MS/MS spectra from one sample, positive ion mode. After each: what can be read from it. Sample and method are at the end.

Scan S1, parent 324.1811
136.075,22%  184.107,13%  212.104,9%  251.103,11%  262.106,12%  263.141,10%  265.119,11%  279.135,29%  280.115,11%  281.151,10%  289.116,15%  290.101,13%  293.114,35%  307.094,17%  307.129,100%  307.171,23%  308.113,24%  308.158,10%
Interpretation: By mass alone: 136.075 C8H10NO+. It comes off at 145 s.

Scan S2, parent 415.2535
55.022,4%  87.044,8%(C4H7O2+)  89.059,100%(C4H9O2+)  101.039,4%(C8H5+)  101.079,5%  107.070,11%(C4H11O3+)  121.871,4%  133.085,86%(C6H13O3+)  177.111,20%(C8H17O4+)  179.221,7%  220.083,10%  245.112,19%  257.078,5%  299.158,4%  336.144,5%  342.708,5%  343.149,7%  371.145,4%
Interpretation: Tentatively Nonaethylene glycol, OCCOCCOCCOCCOCCOCCOCCOCCOCCO (C18H38O10, [M+H]+). Estimated probability 0.57. It comes off at 49 s.
Ranked candidates for C18H38O10 [M+H]+: Nonaethylene glycol, OCCOCCOCCOCCOCCOCCOCCOCCOCCO: 0.57; something else: 0.43

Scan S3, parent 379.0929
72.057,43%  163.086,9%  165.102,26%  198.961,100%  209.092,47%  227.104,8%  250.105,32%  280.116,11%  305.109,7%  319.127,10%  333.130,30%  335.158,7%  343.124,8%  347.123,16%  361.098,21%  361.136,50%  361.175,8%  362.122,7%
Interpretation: By mass alone: 165.102 C9H13N2O+. It comes off at 151 s.

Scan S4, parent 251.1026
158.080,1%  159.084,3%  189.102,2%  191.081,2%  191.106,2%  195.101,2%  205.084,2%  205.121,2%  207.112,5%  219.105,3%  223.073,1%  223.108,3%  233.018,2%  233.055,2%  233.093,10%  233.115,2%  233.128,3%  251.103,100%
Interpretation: Composition C12H15N2O4+; not identified further. A better scan would help confirm this. It comes off at 82 s.

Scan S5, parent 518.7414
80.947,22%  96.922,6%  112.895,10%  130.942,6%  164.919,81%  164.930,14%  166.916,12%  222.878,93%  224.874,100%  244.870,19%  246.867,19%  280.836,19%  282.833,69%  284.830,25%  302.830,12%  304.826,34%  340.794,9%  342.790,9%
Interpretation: Likely inorganic or metal-containing ion. Estimated probability 0.80. It comes off at 35 s.

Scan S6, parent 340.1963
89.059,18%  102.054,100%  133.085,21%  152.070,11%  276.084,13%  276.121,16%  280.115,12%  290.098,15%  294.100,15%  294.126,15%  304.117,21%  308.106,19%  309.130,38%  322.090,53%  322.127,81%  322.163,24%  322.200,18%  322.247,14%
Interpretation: Composition C14H30NO8+; not identified further. A better scan would help confirm this. It comes off at 170 s.

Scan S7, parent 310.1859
72.044,100%(C3H6NO+)  88.039,14%(C3H6NO2+)  89.059,20%(C4H9O2+)  116.070,12%(C5H10NO2+)  133.085,19%(C6H13O3+)  192.101,12%(C11H14NO2+)  204.122,9%(C9H18NO4+)  239.148,13%(C10H23O6+ loss of C3H5NO)  248.147,12%  250.143,37%  252.122,15%  264.122,11%  266.158,19%  278.099,11%  282.190,90%(C12H28NO6+ loss of CO)  291.982,16%  292.081,16%  292.117,34%
Interpretation: Best ion formula, uncertain: C13H28NO7+. Estimated probability 0.58. It comes off at 163 s.

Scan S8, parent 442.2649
72.044,100%(C3H6NO+)  89.059,50%(C4H9O2+)  101.059,7%(C5H9O2+)  116.070,23%(C5H10NO2+)  132.101,10%(C6H14NO2+)  133.085,46%(C6H13O3+)  160.096,11%(C7H14NO3+)  176.128,14%(C8H18NO3+)  177.112,10%(C8H17O4+)  204.122,20%(C9H18NO4+)  220.154,9%(C10H22NO4+)  248.149,11%(C11H22NO5+)  345.224,7%  364.139,4%  410.139,5%  414.268,62%(C18H40NO9+ loss of CO)  424.148,6%  424.190,6%
Interpretation: Best ion formula, uncertain: C19H40NO10+. This ion alone may not settle the call. Estimated probability 0.56. It comes off at 210 s.

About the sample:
Source given for the study: environmental samples
Instrument: LTQ Orbitrap Elite
Study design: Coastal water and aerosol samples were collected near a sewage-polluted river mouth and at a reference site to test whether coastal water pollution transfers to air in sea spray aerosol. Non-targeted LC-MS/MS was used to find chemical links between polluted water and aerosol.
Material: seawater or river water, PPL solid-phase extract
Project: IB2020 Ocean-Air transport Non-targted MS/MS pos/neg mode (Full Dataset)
